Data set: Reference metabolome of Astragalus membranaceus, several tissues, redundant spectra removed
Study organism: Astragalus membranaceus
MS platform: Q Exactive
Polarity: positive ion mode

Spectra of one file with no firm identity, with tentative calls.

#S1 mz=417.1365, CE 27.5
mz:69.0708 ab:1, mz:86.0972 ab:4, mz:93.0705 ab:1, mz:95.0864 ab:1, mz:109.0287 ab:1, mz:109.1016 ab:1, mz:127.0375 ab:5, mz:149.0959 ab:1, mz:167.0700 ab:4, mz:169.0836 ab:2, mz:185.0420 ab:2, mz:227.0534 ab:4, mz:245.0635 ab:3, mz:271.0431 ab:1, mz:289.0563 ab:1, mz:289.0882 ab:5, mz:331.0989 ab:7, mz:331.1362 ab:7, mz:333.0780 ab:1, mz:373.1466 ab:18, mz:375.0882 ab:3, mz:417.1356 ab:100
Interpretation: Losses from the precursor: CO2 to 373.1466, C3H2O3 to 331.1362. Small ions: 109.0287 C6H5O2+.

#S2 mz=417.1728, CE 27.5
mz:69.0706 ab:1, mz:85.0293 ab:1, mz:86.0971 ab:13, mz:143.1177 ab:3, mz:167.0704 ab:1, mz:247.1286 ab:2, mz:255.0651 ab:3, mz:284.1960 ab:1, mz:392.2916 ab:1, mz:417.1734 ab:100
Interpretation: Candidate ion formulas, none certain: C15H25N6O8+ 0.15. Small ions: 143.1177 C7H15N2O+, 86.0971 C5H12N+.

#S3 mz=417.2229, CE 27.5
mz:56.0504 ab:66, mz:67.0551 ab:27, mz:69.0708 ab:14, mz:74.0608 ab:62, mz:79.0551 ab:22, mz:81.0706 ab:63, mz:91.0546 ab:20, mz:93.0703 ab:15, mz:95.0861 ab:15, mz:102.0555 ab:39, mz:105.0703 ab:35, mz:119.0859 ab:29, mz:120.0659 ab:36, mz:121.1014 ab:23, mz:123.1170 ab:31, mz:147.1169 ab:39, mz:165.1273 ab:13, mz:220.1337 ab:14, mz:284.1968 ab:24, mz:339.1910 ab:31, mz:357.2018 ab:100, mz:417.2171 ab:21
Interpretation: Losses from the precursor: C2H4O2 to 357.2018. Small ions: 165.1273 C11H17O+, 147.1169 C11H15+, 123.1170 C9H15+, 121.1014 C9H13+, 120.0659 C4H10NO3+, 119.0859 C9H11+, 105.0703 C8H9+, 102.0555 C4H8NO2+, 95.0861 C7H11+, 93.0703 C7H9+, 91.0546 C7H7+.

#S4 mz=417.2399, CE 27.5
mz:55.0551 ab:8 C4H7+, mz:67.0551 ab:39 C5H7+, mz:69.0708 ab:11 C5H9+, mz:79.0550 ab:13 C6H7+, mz:81.0706 ab:58 C6H9+, mz:83.0862 ab:10 C6H11+, mz:91.0547 ab:8 C7H7+, mz:93.0703 ab:14 C7H9+, mz:95.0860 ab:52 C7H11+, mz:98.9846 ab:69 H4O4P+, mz:105.0706 ab:8 C8H9+, mz:107.0858 ab:11 C8H11+, mz:109.1016 ab:32 C8H13+, mz:121.1015 ab:12 C9H13+, mz:123.1172 ab:11 C9H15+, mz:131.0816 ab:12, mz:133.1013 ab:8 C10H13+, mz:147.1168 ab:7 C11H15+, mz:155.0103 ab:100 C3H8O5P+, mz:245.2260 ab:21 C18H29+, mz:263.2368 ab:63 C18H31O+, mz:399.3231 ab:8
Interpretation: Best ion formula, uncertain: C21H38O6P+. Confidence 0.64.
Ranked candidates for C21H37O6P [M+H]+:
- CPA(18:2(9Z,12Z)/0:0), CCCCCC=CCC=CCCCCCCCC(=O)OCC1COP(=O)(O)O1, p=0.43
- something else, p=0.57

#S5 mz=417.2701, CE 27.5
mz:56.0504 ab:5 C3H6N+, mz:67.0551 ab:5 C5H7+, mz:72.0452 ab:5 C3H6NO+, mz:74.0608 ab:6 C3H8NO+, mz:85.0654 ab:5 C5H9O+, mz:95.0860 ab:5 C7H11+, mz:96.0562 ab:10 C4H6N3+, mz:116.0823 ab:3, mz:182.1538 ab:11 C11H20NO+, mz:198.1491 ab:5 C11H20NO2+, mz:200.1654 ab:7 C11H22NO2+, mz:248.1766 ab:8, mz:266.1865 ab:38 C14H24N3O2+, mz:284.1969 ab:96 C14H26N3O3+, mz:350.2066 ab:6, mz:368.2176 ab:25 C18H30N3O5+ (CH7NO lost), mz:385.2446 ab:68 C18H33N4O5+ (CH4O lost), mz:417.2712 ab:100 C19H37N4O6+ (precursor)
Interpretation: Ion C19H37N4O6+, likely [M+H]+ of C19H36N4O6; structure open. Confidence 0.77.

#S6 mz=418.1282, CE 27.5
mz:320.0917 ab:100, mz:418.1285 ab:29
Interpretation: Candidate ion formulas, none certain: C24H20NO6+ 0.56; C16H24N3O8S+ 0.14.

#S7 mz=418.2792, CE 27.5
mz:67.0551 ab:14 C5H7+, mz:81.0707 ab:18 C6H9+, mz:93.0705 ab:15 C7H9+, mz:95.0861 ab:24 C7H11+, mz:105.0705 ab:11 C8H9+, mz:107.0858 ab:17 C8H11+, mz:109.1016 ab:12 C8H13+, mz:119.0859 ab:15 C9H11+, mz:121.1015 ab:18 C9H13+, mz:131.0855 ab:12 C10H11+, mz:133.1012 ab:13 C10H13+, mz:135.1170 ab:11 C10H15+, mz:145.1013 ab:15 C11H13+, mz:161.0960 ab:12 C11H13O+, mz:245.1895 ab:12, mz:273.1847 ab:25 C18H25O2+, mz:291.1960 ab:9 C18H27O3+, mz:320.0916 ab:13, mz:347.2213 ab:20 C21H31O4+ (H9NO3 lost), mz:365.2322 ab:100 C21H33O5+ (2 H2O + NH3 lost), mz:383.2430 ab:29 C21H35O6+ (H2O + NH3 lost), mz:418.2736 ab:11
Interpretation: Tentatively the lipid MG 18:3;O3 (C21H36O7, [M+NH4]+). Confidence 0.54.

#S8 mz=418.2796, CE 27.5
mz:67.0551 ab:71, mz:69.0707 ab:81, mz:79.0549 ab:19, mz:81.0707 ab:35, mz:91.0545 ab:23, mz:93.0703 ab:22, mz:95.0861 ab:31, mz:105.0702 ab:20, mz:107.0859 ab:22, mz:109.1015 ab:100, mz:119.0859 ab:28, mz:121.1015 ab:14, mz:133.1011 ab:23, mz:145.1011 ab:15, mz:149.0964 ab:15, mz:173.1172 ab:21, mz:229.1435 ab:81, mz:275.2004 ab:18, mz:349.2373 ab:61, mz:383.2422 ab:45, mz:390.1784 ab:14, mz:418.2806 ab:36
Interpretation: Losses from the precursor: H2O + NH3 to 383.2422. Small ions: 173.1172 C9H17O3+, 149.0964 C10H13O+, 145.1011 C11H13+, 133.1011 C10H13+, 121.1015 C9H13+, 119.0859 C9H11+, 109.1015 C8H13+, 107.0859 C8H11+, 105.0702 C8H9+, 95.0861 C7H11+, 93.0703 C7H9+, 91.0545 C7H7+, 79.0549 C6H7+.
